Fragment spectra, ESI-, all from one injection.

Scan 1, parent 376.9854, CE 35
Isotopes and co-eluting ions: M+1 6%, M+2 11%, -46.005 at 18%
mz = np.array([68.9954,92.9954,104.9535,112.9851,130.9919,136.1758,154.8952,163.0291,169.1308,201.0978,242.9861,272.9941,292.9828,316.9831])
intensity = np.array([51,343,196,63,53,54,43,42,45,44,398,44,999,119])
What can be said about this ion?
Likely inorganic or metal-containing ion. (p = 0.80). Retention 9.0 min.

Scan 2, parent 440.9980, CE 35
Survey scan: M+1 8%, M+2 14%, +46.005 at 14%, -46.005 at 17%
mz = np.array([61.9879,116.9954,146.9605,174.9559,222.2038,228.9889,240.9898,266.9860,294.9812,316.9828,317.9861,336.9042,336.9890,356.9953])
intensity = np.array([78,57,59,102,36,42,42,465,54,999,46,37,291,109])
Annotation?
Likely inorganic or metal-containing ion. (p = 0.80). Retention 9.0 min.

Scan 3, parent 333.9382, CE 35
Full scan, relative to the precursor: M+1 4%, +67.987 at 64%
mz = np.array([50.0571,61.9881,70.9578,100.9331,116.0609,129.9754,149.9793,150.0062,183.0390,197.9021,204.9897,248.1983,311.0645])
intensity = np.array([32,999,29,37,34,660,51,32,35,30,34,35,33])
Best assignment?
Likely salt cluster ion: C4NO7F6Na2-. (p = 0.97). Retention 9.0 min.

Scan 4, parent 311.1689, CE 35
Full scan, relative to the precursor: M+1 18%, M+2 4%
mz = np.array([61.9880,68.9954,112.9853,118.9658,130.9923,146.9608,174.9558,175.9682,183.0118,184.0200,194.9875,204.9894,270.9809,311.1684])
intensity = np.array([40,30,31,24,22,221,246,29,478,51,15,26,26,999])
ion = ["","","","","","","","","C8H7O3S-","C8H8O3S-•","","","","C17H27O3S- precursor"]
What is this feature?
Likely formula C17H28O3S ([M-H]-, ion C17H27O3S-). This spectrum alone may not be enough to confirm it. (p = 0.70). Retention 9.0 min.
Structure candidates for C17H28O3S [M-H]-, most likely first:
  4-undecan-3-ylbenzenesulfonic acid, CCCCCCCCC(CC)c1ccc(S(=O)(=O)O)cc1 8%
  CCCCCCCCC(C)(C)c1ccc(S(=O)(=O)O)cc1 (in silico) 4%
  none of these 88%

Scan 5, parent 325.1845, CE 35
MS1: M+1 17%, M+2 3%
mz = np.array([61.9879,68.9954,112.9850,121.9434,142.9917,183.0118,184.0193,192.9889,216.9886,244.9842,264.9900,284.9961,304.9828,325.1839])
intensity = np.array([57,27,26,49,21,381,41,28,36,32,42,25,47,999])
ion = ["","","","","","C8H7O3S-","C8H8O3S-•","","","","","","","C18H29O3S- precursor"]
What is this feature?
The ion is C18H29O3S-. Class: Benzene and substituted derivatives. A better scan would help confirm this. (p = 0.93). Retention 9.0 min.

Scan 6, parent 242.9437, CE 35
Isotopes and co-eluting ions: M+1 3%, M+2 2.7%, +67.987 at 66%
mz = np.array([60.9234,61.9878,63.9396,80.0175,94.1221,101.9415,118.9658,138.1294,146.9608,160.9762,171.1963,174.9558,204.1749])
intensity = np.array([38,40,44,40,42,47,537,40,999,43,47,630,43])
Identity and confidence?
Likely inorganic or metal-containing ion. (p = 0.80). Retention 9.0 min.

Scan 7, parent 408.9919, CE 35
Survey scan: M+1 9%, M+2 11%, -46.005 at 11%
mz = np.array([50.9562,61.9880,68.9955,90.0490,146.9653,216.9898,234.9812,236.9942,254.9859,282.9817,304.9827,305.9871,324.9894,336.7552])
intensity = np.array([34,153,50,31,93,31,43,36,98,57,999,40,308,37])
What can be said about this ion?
Likely inorganic or metal-containing ion. (p = 0.80). Retention 9.0 min.

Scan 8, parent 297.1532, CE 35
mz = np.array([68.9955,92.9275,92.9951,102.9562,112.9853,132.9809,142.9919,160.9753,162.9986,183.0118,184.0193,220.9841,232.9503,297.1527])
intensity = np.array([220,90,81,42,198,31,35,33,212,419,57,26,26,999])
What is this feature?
The ion is C16H25O3S-. A better scan would help confirm this. The spectrum may be mixed. Retention 9.1 min.

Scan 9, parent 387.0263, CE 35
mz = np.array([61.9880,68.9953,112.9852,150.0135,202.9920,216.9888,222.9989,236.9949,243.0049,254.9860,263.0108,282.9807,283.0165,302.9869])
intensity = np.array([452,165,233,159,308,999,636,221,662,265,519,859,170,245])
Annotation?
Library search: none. No confident formula. The spectrum may be mixed. Retention 9.1 min.

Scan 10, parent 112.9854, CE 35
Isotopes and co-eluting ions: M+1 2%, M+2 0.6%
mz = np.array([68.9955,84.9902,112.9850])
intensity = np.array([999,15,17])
ion = ["CF3- (CO2 lost)","","C2F3O2- precursor"]
Annotation?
[M-H]- of C2HF3O2, probably Trifluoroacetic acid, O=C(O)C(F)(F)F. Class: Carboxylic acids and derivatives. (p = 0.81). Retention 9.1 min.
Structure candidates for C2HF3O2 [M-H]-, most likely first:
  Trifluoroacetic acid, O=C(O)C(F)(F)F 81%
  none of these 19%

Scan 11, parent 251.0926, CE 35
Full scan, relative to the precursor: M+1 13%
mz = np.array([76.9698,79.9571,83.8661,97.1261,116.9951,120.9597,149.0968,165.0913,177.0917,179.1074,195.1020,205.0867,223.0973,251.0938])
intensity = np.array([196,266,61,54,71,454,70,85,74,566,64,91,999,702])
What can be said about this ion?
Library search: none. No confident formula. Losses from the precursor: CO to 223.0973. Retention 9.1 min.

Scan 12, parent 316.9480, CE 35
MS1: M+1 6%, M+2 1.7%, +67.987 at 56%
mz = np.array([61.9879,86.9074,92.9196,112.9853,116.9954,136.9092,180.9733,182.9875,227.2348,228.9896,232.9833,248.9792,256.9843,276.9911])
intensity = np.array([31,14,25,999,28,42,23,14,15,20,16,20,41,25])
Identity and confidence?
Likely inorganic or metal-containing ion. (p = 0.80). Retention 9.1 min.

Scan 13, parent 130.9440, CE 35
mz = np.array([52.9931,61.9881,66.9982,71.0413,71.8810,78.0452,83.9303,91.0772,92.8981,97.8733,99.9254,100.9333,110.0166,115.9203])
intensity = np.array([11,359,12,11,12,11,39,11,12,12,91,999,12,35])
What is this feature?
Likely inorganic or metal-containing ion. (p = 0.80). Retention 9.1 min.

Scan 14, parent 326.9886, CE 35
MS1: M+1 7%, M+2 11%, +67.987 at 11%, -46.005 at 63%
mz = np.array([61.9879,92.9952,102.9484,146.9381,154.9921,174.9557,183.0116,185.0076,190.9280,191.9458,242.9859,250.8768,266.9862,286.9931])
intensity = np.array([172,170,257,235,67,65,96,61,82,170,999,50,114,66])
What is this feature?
Likely inorganic or metal-containing ion. (p = 0.80). Retention 9.1 min.

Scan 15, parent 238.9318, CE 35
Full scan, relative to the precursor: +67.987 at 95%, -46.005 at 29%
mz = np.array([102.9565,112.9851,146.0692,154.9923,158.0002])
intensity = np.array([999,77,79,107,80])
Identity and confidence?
Likely salt cluster ion: C3H3O6ClNa3-. A better scan would help confirm this. (p = 0.93). Retention 9.1 min.

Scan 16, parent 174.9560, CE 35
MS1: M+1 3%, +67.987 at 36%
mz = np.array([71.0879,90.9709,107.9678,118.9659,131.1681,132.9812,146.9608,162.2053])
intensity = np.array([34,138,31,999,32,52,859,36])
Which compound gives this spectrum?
Likely calcium adduct ion: CaC3H3O6-. (p = 0.89). Retention 9.1 min.

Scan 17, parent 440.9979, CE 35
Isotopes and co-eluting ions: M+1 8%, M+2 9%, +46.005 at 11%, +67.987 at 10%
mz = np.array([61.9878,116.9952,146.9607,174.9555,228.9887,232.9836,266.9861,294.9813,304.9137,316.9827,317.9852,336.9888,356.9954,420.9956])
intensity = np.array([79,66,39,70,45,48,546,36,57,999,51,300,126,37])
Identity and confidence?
Likely inorganic or metal-containing ion. (p = 0.80). Retention 9.1 min.

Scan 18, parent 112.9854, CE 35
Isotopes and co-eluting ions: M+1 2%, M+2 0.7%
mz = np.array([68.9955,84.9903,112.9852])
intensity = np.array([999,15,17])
ion = ["CF3- (CO2 lost)","","C2F3O2- precursor"]
Best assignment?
[M-H]- of C2HF3O2, probably Trifluoroacetic acid, O=C(O)C(F)(F)F. Class: Carboxylic acids and derivatives. (p = 0.81). Retention 9.1 min.
Structure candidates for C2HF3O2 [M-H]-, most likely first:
  Trifluoroacetic acid, O=C(O)C(F)(F)F 81%
  none of these 19%

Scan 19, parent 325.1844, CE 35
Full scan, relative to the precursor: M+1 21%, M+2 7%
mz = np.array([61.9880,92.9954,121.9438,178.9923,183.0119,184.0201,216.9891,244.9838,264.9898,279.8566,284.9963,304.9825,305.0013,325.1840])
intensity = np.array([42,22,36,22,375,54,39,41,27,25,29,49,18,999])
ion = ["","","","","C8H7O3S-","C8H8O3S-•","","","","","","","","C18H29O3S- precursor"]
Identity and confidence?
The ion is C18H29O3S-. Class: Benzene and substituted derivatives. A better scan would help confirm this. (p = 0.93). Retention 9.1 min.

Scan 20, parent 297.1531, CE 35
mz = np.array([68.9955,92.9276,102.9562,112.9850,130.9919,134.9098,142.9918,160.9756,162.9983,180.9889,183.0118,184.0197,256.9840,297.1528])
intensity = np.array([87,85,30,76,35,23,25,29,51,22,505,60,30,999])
ion = ["","","","","","","","","","","C8H7O3S-","C8H8O3S-•","","C16H25O3S- precursor"]
What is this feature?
Likely formula C16H26O3S ([M-H]-, ion C16H25O3S-). Class: Benzene and substituted derivatives. A better scan would help confirm this. (p = 0.93) The spectrum may be mixed. Retention 9.1 min.

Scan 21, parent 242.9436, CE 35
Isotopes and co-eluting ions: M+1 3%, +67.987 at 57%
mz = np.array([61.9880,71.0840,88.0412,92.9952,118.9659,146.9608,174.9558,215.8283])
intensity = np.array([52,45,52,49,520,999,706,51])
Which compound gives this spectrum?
Likely inorganic or metal-containing ion. A better scan would help confirm this. (p = 0.78). Retention 9.1 min.

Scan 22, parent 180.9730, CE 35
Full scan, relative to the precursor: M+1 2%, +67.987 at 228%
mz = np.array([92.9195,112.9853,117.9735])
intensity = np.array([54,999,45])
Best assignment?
Likely inorganic or metal-containing ion. A better scan would help confirm this. (p = 0.78). Retention 9.1 min.

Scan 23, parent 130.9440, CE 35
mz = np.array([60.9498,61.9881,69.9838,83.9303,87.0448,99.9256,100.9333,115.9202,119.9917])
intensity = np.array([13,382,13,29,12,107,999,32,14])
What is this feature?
Likely inorganic or metal-containing ion. (p = 0.80). Retention 9.2 min.

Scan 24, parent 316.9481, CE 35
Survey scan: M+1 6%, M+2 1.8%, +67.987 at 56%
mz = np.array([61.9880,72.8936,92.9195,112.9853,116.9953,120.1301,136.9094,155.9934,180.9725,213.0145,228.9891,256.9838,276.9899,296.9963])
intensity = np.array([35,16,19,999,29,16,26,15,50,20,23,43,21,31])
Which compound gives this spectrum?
Likely inorganic or metal-containing ion. (p = 0.80). Retention 9.2 min.

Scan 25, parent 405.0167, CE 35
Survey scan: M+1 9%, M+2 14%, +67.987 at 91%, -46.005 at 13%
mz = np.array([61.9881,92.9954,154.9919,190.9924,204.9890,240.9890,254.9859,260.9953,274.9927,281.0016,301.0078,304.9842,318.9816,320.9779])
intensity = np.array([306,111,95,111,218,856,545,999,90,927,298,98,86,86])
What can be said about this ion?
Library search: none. Formula candidates: C18H8F3N2O4S- (97% of fragment height). Retention 9.2 min.

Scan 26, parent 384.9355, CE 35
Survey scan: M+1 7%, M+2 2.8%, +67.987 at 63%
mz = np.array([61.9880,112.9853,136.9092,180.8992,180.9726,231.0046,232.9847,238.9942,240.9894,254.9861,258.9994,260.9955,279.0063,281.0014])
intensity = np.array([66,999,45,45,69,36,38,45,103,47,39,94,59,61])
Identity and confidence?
Likely inorganic or metal-containing ion. A better scan would help confirm this. (p = 0.78). Retention 9.2 min.

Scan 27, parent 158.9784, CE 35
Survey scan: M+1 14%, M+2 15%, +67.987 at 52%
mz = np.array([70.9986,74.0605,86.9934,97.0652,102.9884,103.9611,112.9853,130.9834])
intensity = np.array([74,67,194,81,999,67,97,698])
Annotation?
Likely magnesium adduct ion: MgC3H3O6-. (p = 0.86). Retention 9.2 min.

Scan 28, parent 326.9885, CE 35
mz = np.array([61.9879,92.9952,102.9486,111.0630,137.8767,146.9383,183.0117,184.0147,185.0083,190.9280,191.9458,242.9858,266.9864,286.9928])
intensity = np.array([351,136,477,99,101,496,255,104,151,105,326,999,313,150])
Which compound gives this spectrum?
Likely inorganic or metal-containing ion. (p = 0.80) The spectrum may be mixed. Retention 9.2 min.

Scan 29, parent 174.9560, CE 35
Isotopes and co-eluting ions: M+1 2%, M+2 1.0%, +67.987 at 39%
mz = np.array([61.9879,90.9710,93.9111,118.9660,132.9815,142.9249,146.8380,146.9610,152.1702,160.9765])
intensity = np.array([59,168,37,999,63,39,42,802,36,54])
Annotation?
Likely calcium adduct ion: CaC3H3O6-. (p = 0.89). Retention 9.2 min.

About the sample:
Organism: Vibrio cholerae
Acquired on: Thermo Fusion Orbitrap
Sample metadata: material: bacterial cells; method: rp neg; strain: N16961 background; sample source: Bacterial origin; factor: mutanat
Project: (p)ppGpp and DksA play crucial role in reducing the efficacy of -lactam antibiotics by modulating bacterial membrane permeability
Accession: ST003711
